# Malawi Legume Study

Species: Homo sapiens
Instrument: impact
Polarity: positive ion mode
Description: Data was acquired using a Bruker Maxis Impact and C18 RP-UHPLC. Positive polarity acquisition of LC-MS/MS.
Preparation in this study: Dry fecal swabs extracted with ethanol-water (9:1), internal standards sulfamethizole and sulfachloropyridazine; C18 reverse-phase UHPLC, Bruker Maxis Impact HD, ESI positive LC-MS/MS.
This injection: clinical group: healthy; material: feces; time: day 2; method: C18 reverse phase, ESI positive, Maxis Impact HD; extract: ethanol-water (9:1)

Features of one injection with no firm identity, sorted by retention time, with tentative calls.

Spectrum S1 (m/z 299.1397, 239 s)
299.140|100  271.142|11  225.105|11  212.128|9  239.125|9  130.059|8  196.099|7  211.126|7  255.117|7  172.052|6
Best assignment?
Likely formula C17H18N2O3 ([M+H]+, ion C17H19N2O3+).

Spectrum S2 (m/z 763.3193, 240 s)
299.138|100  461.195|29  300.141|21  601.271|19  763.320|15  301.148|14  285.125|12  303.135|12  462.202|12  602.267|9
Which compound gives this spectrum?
Best ion formula, uncertain: C39H47N4O12+. Class: Tetrapyrroles and derivatives.
Possible structures for C39H46N4O12 [M+H]+ (probability): C=CC1=C(C)C(=O)NC1=Cc1[nH]c(Cc2[nH]c(C=C3NC(=O)C(C)=C3C=C)c(C)c2CCC(=O)OOC2OC(CO)C(O)C(O)C2O)c(CCC(=O)O)c1C (5%); C=CC1=C(C)C(=Cc2[nH]c(Cc3[nH]c(C=C4NC(=O)C(C)=C4C=C)c(C)c3CCC(=O)O)c(CCC(=O)OOC3OC(CO)C(O)C(O)C3O)c2C)NC1=O (5%); C=CC1=C(C)C(=Cc2[nH]c(Cc3[nH]c(C=C4NC(=O)C(C)=C4C=C)c(C)c3CCC(=O)OOC3OC(CO)C(O)C(O)C3O)c(CCC(=O)O)c2C)NC1=O (4%); C=CC1=C(C)C(=Cc2[nH]c(Cc3[nH]c(C=C4NC(=O)C(C=C)=C4C)c(C)c3CCC(=O)OOC3OC(CO)C(O)C(O)C3O)c(CCC(=O)O)c2C)NC1=O (4%); not listed (82%)
Assigned peaks: 299.138 C17H19N2O3+; 301.148 C11H25O9+; 303.135 C16H19N2O4+; 462.202 C26H28N3O5+; 763.320 precursor

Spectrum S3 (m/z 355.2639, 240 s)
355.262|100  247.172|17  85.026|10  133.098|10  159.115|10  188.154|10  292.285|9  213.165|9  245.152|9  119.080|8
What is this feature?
Best ion formula, uncertain: C24H35O2+.

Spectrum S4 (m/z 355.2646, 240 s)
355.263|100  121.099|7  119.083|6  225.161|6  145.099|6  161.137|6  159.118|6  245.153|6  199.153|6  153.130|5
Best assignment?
Best ion formula, uncertain: C24H35O2+.

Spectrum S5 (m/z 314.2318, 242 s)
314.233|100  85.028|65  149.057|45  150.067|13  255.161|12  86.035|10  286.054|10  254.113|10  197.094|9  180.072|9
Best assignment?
Ion formula C17H32NO4+; adduct and structure open. A better scan would help confirm this.

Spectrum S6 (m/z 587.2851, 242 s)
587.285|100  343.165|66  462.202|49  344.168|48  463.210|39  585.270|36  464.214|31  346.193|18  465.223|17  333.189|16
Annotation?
Likely formula C33H38N4O6 ([M+H]+, ion C33H39N4O6+). A better scan would help confirm this.
Possible structures for C33H38N4O6 [M+H]+ (probability): C=CC1=C(C)C(Cc2[nH]c(C=c3[nH]c(=CC4=NC(=O)C(C)C4=CC)c(C)c3CCC(=O)O)c(CCC(=O)O)c2C)NC1=O (42%); not listed (58%)
Assigned peaks: 343.165 C19H23N2O4+; 346.193 C22H24N3O+; 462.202 C26H28N3O5+; 463.210 C28H31O6+; 587.285 precursor

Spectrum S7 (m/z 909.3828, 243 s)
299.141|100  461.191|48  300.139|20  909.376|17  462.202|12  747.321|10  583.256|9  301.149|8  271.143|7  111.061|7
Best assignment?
Likely formula C45H56N4O16 ([M+H]+, ion C45H57N4O16+). A better scan would help confirm this.
Possible structures for C45H56N4O16 [M+H]+ (probability): C=CC1=C(C)C(=Cc2[nH]c(Cc3[nH]c(C=C4NC(=O)C(C)=C4C=C)c(C)c3CCC(=O)OC3OC(CO)C(O)C(O)C3O)c(CCC(=O)OC3OC(CO)C(O)C(O)C3O)c2C)NC1=O (39%); not listed (61%)
Assigned peaks: 271.143 C16H19N2O2+; 462.202 C26H28N3O5+; 909.376 precursor

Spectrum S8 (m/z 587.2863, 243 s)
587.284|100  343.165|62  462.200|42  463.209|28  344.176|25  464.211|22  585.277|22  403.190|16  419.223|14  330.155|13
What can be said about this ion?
Likely formula C33H38N4O6 ([M+H]+, ion C33H39N4O6+). Class: Tetrapyrroles and derivatives. A better scan would help confirm this.
Possible structures for C33H38N4O6 [M+H]+ (probability): C=CC1=C(C)C(Cc2[nH]c(C=c3[nH]c(=CC4=NC(=O)C(C)C4=CC)c(C)c3CCC(=O)O)c(CCC(=O)O)c2C)NC1=O (38%); not listed (62%)
Assigned peaks: 343.165 C19H23N2O4+; 344.176 C22H22N3O+; 462.200 C26H28N3O5+; 463.209 C28H31O6+; 587.284 precursor

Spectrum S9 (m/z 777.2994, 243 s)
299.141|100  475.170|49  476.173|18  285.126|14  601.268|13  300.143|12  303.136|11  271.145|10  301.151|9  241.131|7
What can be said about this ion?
Best ion formula, uncertain: C39H45N4O13+.
Assigned peaks: 241.131 C10H17N4O3+; 271.145 C16H19N2O2+; 285.126 C21H17O+

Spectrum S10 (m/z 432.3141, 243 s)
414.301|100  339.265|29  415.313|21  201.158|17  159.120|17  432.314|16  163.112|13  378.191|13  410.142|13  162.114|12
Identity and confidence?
Best ion formula, uncertain: C26H42NO4+.

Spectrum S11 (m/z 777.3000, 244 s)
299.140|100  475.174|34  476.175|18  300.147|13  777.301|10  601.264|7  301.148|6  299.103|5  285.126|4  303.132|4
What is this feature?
Best ion formula, uncertain: C39H45N4O13+.
Assigned peaks: 285.126 C21H17O+; 299.103 C16H15N2O4+; 299.140 C17H19N2O3+; 476.175 C20H30NO12+; 777.301 precursor

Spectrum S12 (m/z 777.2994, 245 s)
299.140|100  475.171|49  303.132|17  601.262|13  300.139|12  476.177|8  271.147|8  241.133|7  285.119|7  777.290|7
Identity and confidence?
Likely formula C39H44N4O13 ([M+H]+, ion C39H45N4O13+). Class: Tetrapyrroles and derivatives.
Assigned peaks: 241.133 C15H17N2O+; 271.147 C21H19+; 299.140 C17H19N2O3+; 475.171 C23H27N2O9+; 777.290 precursor

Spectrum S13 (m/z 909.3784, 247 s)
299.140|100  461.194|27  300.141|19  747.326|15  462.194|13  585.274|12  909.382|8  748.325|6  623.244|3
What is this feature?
[M+H]+ of C45H56N4O16; a weak lead is C=CC1=C(C)C(=Cc2[nH]c(Cc3[nH]c(C=C4NC(=O)C(C)=C4C=C)c(C)c3CCC(=O)OC3OC(CO)C(O)C(O)C3O)c(CCC(=O)OC3OC(CO)C(O)C(O)C3O)c2C)NC1=O or something close to it.
Possible structures for C45H56N4O16 [M+H]+ (probability): C=CC1=C(C)C(=Cc2[nH]c(Cc3[nH]c(C=C4NC(=O)C(C)=C4C=C)c(C)c3CCC(=O)OC3OC(CO)C(O)C(O)C3O)c(CCC(=O)OC3OC(CO)C(O)C(O)C3O)c2C)NC1=O (53%); C=CC1=C(C)C(=Cc2[nH]c(Cc3c(CCC(=O)OC4OC(CO)C(O)C(O)C4O)c(C)c(C=C4NC(=O)C(C)=C4C=C)n3C3OC(CO)C(O)C(O)C3O)c(CCC(=O)O)c2C)NC1=O (in silico) (3%); not listed (44%)
Assigned peaks: 299.140 C17H19N2O3+; 909.382 precursor

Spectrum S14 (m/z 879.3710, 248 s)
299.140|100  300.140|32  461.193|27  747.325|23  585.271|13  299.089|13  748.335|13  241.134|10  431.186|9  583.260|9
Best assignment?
Best ion formula, uncertain: C44H55N4O15+. A better scan would help confirm this.
Assigned peaks: 241.134 C15H17N2O+; 299.089 C12H15N2O7+; 299.140 C17H19N2O3+; 747.325 C39H47N4O11+; 748.335 C41H50NO12+

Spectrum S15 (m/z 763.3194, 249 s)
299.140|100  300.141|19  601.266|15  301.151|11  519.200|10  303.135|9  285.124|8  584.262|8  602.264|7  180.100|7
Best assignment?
Best ion formula, uncertain: C39H47N4O12+. Class: Tetrapyrroles and derivatives.
Possible structures for C39H46N4O12 [M+H]+ (probability): C=CC1=C(C)C(=Cc2[nH]c(Cc3[nH]c(C=C4NC(=O)C(C)=C4C=C)c(C)c3CCC(=O)O)c(CCC(=O)OOC3OC(CO)C(O)C(O)C3O)c2C)NC1=O (7%); C=CC1=C(C)C(=Cc2[nH]c(Cc3[nH]c(C=C4NC(=O)C(C=C)=C4C)c(C)c3CCC(=O)OOC3OC(CO)C(O)C(O)C3O)c(CCC(=O)O)c2C)NC1=O (6%); C=CC1=C(C)C(=O)NC1=Cc1[nH]c(Cc2[nH]c(C=C3NC(=O)C(C)=C3C=C)c(C)c2CCC(=O)OOC2OC(CO)C(O)C(O)C2O)c(CCC(=O)O)c1C (6%); C=CC1=C(C)C(=Cc2[nH]c(Cc3[nH]c(C=C4NC(=O)C(C)=C4C=C)c(C)c3CCC(=O)OOC3OC(CO)C(O)C(O)C3O)c(CCC(=O)O)c2C)NC1=O (6%); not listed (75%)
Assigned peaks: 285.124 C16H17N2O3+; 299.140 C17H19N2O3+; 303.135 C16H19N2O4+; 601.266 C33H37N4O7+

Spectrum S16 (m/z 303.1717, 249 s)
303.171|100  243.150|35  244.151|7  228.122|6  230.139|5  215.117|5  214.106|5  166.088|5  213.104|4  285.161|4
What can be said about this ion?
Best ion formula, uncertain: C17H23N2O3+.
Assigned peaks: 166.088 C9H12NO2+; 213.104 C13H13N2O+; 215.117 C13H15N2O+; 243.150 C15H19N2O+; 285.161 C17H21N2O2+; 303.171 precursor

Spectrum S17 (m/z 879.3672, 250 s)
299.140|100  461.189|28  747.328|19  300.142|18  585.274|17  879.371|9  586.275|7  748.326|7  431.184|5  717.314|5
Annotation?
Likely formula C44H54N4O15 ([M+H]+, ion C44H55N4O15+).
Assigned peaks: 299.140 C17H19N2O3+; 717.314 C38H45N4O10+; 747.328 C39H47N4O11+; 879.371 precursor

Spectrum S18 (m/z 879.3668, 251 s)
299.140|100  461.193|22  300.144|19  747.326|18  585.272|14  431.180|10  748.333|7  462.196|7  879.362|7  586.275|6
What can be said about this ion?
Likely formula C44H54N4O15 ([M+H]+, ion C44H55N4O15+).
Assigned peaks: 299.140 C17H19N2O3+; 747.326 C39H47N4O11+; 879.362 precursor

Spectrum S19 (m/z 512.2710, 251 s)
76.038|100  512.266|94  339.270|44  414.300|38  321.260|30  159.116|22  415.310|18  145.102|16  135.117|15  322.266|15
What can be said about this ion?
Best ion formula, uncertain: C26H42NO7S+. A better scan would help confirm this.
Possible structures (probability): CC(CCC(=O)NCC(=O)O)C1CCC2C3CC=C4CC(OS(=O)(=O)O)CCC4(C)C3CCC12C as [M+H]+ (10%); CC(CCC(=O)NCC(=O)O)C1CCC2C3C(O)CC4CC(OS(=O)(=O)O)CCC4(C)C3CCC12C as [M+H-H2O]+ (8%); glycodeoxycholic acid 3-sulfate, CC(CCC(=O)NCC(=O)O)C1CCC2C3CCC4CC(OS(=O)(=O)O)CCC4(C)C3CC(O)C12C as [M+H-H2O]+ (3%); not listed (79%)
Assigned peaks: 135.117 C10H15+; 159.116 C12H15+; 414.300 C26H40NO3+; 512.266 precursor

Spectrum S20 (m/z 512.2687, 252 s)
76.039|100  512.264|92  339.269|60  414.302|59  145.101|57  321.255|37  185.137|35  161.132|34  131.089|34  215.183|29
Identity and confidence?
Best ion formula, uncertain: C26H42NO7S+.
Possible structures (probability): CC(CCC(=O)NCC(=O)O)C1CCC2C3CC=C4CC(OS(=O)(=O)O)CCC4(C)C3CCC12C as [M+H]+ (19%); CC(CCC(=O)NCC(=O)O)C1CCC2C3C(O)CC4CC(OS(=O)(=O)O)CCC4(C)C3CCC12C as [M+H-H2O]+ (5%); glycodeoxycholic acid 3-sulfate, CC(CCC(=O)NCC(=O)O)C1CCC2C3CCC4CC(OS(=O)(=O)O)CCC4(C)C3CC(O)C12C as [M+H-H2O]+ (4%); not listed (72%)
Assigned peaks: 76.039 C2H6NO2+; 131.089 C7H15S+; 145.101 C11H13+; 161.132 C12H17+; 185.137 C11H21S+; 215.183 C13H27S+; 321.255 C24H33+; 339.269 C24H35O+; 414.302 C26H40NO3+; 512.264 precursor

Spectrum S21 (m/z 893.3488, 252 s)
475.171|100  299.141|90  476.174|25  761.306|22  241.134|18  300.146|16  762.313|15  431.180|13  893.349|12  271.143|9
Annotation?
Likely formula C44H52N4O16 ([M+H]+, ion C44H53N4O16+).
Possible structures for C44H52N4O16 [M+H]+ (probability): C=CC1=C(C)C(=Cc2c(C)c(CCC(=O)O)c(Cc3[nH]c(C=C4NC(=O)C(C)=C4C=C)c(C)c3CCC(=O)OC3OCC(O)C(O)C3O)n2C2OC(C(=O)O)C(O)C(O)C2O)NC1=O (in silico) (4%); C=CC1=C(C)C(=Cc2[nH]c(Cc3[nH]c(C=C4NC(=O)C(C)=C4C=C)c(C)c3CCC(=O)OC3OCC(O)C(O)C3O)c(CCC(=O)OC3OC(C(=O)O)C(O)C(O)C3O)c2C)NC1=O (in silico) (3%); C=CC1=C(C)C(=Cc2c(C)c(CCC(=O)O)c(Cc3[nH]c(C=C4NC(=O)C(C)=C4C=C)c(C)c3CCC(=O)OC3OC(C(=O)O)C(O)C(O)C3O)n2C2OC(CO)C(O)C2O)NC1=O (in silico) (3%); not listed (90%)
Assigned peaks: 241.134 C15H17N2O+; 271.143 C16H19N2O2+; 761.306 C39H45N4O12+; 893.349 precursor

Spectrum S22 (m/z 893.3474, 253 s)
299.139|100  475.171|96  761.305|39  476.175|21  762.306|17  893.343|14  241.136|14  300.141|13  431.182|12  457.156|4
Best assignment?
Likely formula C44H52N4O16 ([M+H]+, ion C44H53N4O16+). Class: Tetrapyrroles and derivatives.
Possible structures for C44H52N4O16 [M+H]+ (probability): C=CC1=C(C)C(=Cc2c(C)c(CCC(=O)O)c(Cc3[nH]c(C=C4NC(=O)C(C)=C4C=C)c(C)c3CCC(=O)OC3OCC(O)C(O)C3O)n2C2OC(C(=O)O)C(O)C(O)C2O)NC1=O (in silico) (4%); C=CC1=C(C)C(=Cc2[nH]c(Cc3[nH]c(C=C4NC(=O)C(C)=C4C=C)c(C)c3CCC(=O)OC3OCC(O)C(O)C3O)c(CCC(=O)OC3OC(C(=O)O)C(O)C(O)C3O)c2C)NC1=O (in silico) (3%); C=CC1=C(C)C(=Cc2c(C)c(CCC(=O)O)c(Cc3[nH]c(C=C4NC(=O)C(C)=C4C=C)c(C)c3CCC(=O)OC3OC(C(=O)O)C(O)C(O)C3O)n2C2OC(CO)C(O)C2O)NC1=O (in silico) (3%); not listed (90%)
Assigned peaks: 299.139 C17H19N2O3+; 761.305 C39H45N4O12+; 893.343 precursor

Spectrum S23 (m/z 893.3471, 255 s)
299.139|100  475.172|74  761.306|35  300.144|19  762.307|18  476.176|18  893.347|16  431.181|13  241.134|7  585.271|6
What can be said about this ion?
Likely formula C44H52N4O16 ([M+H]+, ion C44H53N4O16+). Class: Tetrapyrroles and derivatives.
Possible structures for C44H52N4O16 [M+H]+ (probability): C=CC1=C(C)C(=Cc2c(C)c(CCC(=O)O)c(Cc3[nH]c(C=C4NC(=O)C(C)=C4C=C)c(C)c3CCC(=O)OC3OCC(O)C(O)C3O)n2C2OC(C(=O)O)C(O)C(O)C2O)NC1=O (in silico) (4%); C=CC1=C(C)C(=Cc2[nH]c(Cc3[nH]c(C=C4NC(=O)C(C)=C4C=C)c(C)c3CCC(=O)OC3OCC(O)C(O)C3O)c(CCC(=O)OC3OC(C(=O)O)C(O)C(O)C3O)c2C)NC1=O (in silico) (3%); C=CC1=C(C)C(=Cc2c(C)c(CCC(=O)O)c(Cc3[nH]c(C=C4NC(=O)C(C)=C4C=C)c(C)c3CCC(=O)OC3OC(C(=O)O)C(O)C(O)C3O)n2C2OC(CO)C(O)C2O)NC1=O (in silico) (3%); not listed (90%)
Assigned peaks: 241.134 C15H17N2O+; 299.139 C17H19N2O3+; 761.306 C39H45N4O12+; 893.347 precursor

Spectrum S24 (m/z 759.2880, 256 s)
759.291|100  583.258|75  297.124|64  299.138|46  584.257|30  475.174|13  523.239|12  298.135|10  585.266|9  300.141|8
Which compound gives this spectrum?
Likely formula C39H42N4O12 ([M+H]+, ion C39H43N4O12+). Class: Tetrapyrroles and derivatives. A better scan would help confirm this.
Assigned peaks: 297.124 C17H17N2O3+; 299.138 C17H19N2O3+; 759.291 precursor

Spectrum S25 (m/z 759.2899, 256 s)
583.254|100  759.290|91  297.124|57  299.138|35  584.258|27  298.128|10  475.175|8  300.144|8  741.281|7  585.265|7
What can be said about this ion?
Likely formula C39H42N4O12 ([M+H]+, ion C39H43N4O12+). Class: Tetrapyrroles and derivatives. A better scan would help confirm this.
Assigned peaks: 297.124 C17H17N2O3+; 299.138 C17H19N2O3+; 300.144 C14H22NO6+; 741.281 C39H41N4O11+; 759.290 precursor

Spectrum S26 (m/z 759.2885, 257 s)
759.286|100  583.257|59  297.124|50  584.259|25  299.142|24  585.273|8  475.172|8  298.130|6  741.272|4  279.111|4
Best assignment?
Likely formula C39H42N4O12 ([M+H]+, ion C39H43N4O12+). Class: Tetrapyrroles and derivatives.
Assigned peaks: 297.124 C17H17N2O3+; 583.257 C33H35N4O6+; 741.272 C39H41N4O11+; 759.286 precursor

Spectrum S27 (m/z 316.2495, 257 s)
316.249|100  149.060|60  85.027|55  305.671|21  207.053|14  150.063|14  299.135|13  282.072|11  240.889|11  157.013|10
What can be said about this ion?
Ion formula C17H34NO4+; adduct and structure open. A better scan would help confirm this.

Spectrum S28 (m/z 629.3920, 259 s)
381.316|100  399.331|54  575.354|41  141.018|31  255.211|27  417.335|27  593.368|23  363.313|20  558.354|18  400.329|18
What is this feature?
Best ion formula, uncertain: C33H57O11+.

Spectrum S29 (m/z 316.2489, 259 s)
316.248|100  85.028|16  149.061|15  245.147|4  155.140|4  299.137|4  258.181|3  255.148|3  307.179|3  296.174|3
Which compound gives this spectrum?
Best ion formula, uncertain: C17H34NO4+.

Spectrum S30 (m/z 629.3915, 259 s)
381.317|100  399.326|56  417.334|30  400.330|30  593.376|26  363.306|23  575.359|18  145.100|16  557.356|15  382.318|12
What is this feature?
Best ion formula, uncertain: C33H57O11+.

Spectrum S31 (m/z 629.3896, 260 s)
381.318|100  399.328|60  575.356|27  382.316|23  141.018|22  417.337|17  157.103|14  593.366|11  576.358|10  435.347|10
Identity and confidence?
Best ion formula, uncertain: C33H57O11+.

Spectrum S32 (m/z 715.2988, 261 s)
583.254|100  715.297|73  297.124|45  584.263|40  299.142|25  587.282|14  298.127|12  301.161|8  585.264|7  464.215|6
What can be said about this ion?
Likely formula C38H42N4O10 ([M+H]+, ion C38H43N4O10+). Class: Tetrapyrroles and derivatives.
Assigned peaks: 297.124 C17H17N2O3+; 299.142 C22H19O+; 301.161 C10H25N2O8+; 715.297 precursor

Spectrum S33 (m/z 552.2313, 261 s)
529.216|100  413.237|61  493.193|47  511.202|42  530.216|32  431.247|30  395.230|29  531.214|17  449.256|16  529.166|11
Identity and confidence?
Unassigned.

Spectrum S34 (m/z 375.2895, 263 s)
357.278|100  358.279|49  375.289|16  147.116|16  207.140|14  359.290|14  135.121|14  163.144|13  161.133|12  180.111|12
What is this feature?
Ion formula C24H39O3+; adduct and structure open. Some main peaks are unassigned, so the spectrum may be mixed.
